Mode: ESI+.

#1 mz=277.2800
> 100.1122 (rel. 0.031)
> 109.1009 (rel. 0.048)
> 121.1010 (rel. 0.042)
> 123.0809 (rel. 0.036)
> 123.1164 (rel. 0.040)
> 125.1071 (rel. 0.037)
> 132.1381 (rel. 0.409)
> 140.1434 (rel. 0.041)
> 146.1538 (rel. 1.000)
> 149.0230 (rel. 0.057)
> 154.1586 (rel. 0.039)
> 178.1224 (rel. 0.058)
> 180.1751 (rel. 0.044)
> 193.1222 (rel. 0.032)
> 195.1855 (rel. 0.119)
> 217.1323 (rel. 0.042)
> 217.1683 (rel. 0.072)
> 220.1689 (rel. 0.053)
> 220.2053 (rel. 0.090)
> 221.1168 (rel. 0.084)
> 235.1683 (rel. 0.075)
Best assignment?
Unknown. RT = 85.4 min

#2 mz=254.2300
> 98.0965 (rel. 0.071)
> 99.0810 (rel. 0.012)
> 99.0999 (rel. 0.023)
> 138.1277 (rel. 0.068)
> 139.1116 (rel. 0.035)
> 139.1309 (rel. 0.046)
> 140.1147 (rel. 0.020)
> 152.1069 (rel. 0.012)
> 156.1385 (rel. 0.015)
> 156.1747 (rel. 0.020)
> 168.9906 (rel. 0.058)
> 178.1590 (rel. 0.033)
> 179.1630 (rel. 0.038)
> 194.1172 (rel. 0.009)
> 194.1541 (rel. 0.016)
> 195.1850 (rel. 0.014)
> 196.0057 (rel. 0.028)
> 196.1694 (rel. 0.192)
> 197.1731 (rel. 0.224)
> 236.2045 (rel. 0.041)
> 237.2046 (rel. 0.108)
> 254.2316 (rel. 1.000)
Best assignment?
Tentative composition C15H29N2O+. What was isolated is the M+1 isotope of that ion. RT = 83.8 min

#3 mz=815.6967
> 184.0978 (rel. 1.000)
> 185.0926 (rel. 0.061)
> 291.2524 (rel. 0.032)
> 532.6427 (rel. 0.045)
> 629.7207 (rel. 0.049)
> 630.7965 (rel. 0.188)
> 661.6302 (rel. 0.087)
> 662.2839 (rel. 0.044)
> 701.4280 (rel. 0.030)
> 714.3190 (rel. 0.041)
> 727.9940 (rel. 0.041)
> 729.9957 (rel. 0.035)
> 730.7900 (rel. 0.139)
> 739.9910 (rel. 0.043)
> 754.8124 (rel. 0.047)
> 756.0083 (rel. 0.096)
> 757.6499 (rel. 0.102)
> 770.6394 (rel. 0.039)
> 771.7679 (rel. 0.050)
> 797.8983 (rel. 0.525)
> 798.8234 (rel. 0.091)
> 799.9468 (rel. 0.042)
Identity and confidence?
Tentative composition C47H96N2O6P+. Confidence 0.59. RT = 82.5 min.
Annotated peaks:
184.0978 C9H14NO3+
757.6499 C45H90O6P+ loss of C2H6N2

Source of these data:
Sample origin: Homo sapiens
Instrument: LTQ Orbitrap Velos
Material: primary human airway epithelial cells
Treatment: mock infection
Time: 48 h
Method: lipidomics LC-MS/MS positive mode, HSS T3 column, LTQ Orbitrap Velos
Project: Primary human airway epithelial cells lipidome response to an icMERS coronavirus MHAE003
